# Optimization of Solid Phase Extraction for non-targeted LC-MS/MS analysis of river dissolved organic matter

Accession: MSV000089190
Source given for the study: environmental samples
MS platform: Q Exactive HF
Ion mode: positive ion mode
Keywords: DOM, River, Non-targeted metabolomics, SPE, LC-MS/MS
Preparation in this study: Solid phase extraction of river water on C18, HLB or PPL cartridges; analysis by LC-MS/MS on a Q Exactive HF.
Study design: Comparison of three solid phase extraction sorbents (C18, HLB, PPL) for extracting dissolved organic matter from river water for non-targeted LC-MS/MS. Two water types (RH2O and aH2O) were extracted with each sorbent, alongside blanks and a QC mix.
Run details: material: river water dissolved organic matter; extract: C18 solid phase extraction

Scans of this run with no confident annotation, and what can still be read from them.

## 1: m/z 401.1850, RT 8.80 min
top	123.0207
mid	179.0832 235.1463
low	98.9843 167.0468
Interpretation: Likely calcium adduct ion: CaC18H33O7+. Estimated probability 0.55.

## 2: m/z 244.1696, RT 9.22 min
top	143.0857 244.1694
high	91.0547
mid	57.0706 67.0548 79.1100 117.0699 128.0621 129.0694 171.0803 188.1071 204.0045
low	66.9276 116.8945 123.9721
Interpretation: [M+H]+ of C16H21NO; best candidate, uncertain: Isobutylphendienamide, CC(C)CNC(=O)C=CC=CCc1ccccc1. Estimated probability 0.62.
Assigned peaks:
  57.0706: C4H9+ (loss of C12H13NO)
  67.0548: C5H7+ (loss of C11H15NO)
  91.0547: C7H7+ (loss of C9H15NO)
  117.0699: C9H9+ (loss of C7H13NO)
  128.0621: C10H8+•
  129.0694: C10H9+ (loss of C6H13NO)
  143.0857: C11H11+ (loss of C5H11NO)
  171.0803: C12H11O+ (loss of C4H11N)
  188.1071: C12H14NO+ (loss of C4H8)
  244.1694: precursor
Ranked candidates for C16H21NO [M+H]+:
  62% Isobutylphendienamide, CC(C)CNC(=O)C=CC=CCc1ccccc1
  38% something else

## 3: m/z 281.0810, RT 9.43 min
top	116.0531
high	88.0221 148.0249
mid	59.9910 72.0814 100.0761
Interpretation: Likely S-(diethylcarbamothioylsulfanyl) N,N-diethylcarbamothioate, CCN(CC)C(=O)SSC(=S)N(CC)CC (C10H20N2OS3, [M+H]+). Estimated probability 0.73.
Assigned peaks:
  59.9910: CH2NS+
  72.0814: C4H10N+ from *N(CC)CC
  88.0221: C3H6NS+ (loss of C7H15NOS2)
  100.0761: C5H10NO+ from *C(=O)N(CC)CC
  116.0531: C5H10NS+ from *C(=S)N(CC)CC
  148.0249: C5H10NS2+ from *SC(=S)N(CC)CC
Ranked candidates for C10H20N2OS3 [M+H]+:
  73% S-(diethylcarbamothioylsulfanyl) N,N-diethylcarbamothioate, CCN(CC)C(=O)SSC(=S)N(CC)CC
  27% something else

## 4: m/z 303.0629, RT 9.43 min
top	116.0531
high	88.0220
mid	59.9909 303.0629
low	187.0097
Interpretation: [M+Na]+ of C10H20N2OS3; best candidate, uncertain: S-(diethylcarbamothioylsulfanyl) N,N-diethylcarbamothioate, CCN(CC)C(=O)SSC(=S)N(CC)CC. This ion alone may not settle the call. Estimated probability 0.68.
Assigned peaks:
  59.9909: CH2NS+
  88.0220: C3H6NS+
  116.0531: C5H10NS+ (loss of C5H10NNaOS2)
  303.0629: precursor

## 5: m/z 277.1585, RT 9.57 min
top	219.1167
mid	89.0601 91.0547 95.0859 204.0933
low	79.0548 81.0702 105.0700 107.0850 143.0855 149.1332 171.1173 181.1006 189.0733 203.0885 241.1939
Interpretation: Ion formula probably C20H21O+. Estimated probability 0.76.
Assigned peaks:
  91.0547: C7H7+ (loss of C13H14O)
  95.0859: C7H11+ (loss of C13H10O)
  204.0933: C16H12+•
  219.1167: C17H15+ (loss of C3H6O)

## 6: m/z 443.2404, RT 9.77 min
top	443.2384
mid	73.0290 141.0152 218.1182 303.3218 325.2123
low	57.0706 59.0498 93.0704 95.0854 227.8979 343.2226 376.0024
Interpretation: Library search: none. Formula: undetermined. Small ions: 95.0854 C7H11+, 93.0704 C7H9+.

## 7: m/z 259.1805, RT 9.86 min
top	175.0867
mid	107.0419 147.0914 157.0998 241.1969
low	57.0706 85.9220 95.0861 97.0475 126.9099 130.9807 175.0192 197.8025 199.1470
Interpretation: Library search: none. Formula candidates: C16H23N2O+, score 0.65. The first would be C16H22N2O as [M+H]+. Under C16H23N2O+: main product ions: 175.0867 C10H11N2O+, 147.0914 C9H11N2+, 95.0861 C7H11+, 57.0706 C4H9+.

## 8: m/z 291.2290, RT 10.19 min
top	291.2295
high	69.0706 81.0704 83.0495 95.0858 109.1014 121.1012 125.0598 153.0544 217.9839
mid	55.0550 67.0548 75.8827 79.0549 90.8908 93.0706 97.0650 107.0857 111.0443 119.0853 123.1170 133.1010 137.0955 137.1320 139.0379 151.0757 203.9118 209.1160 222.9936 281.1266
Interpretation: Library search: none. Formula: undetermined. Small ions: 123.1170 C9H15+, 109.1014 C8H13+, 97.0650 C6H9O+, 95.0858 C7H11+, 83.0495 C5H7O+, 81.0704 C6H9+.
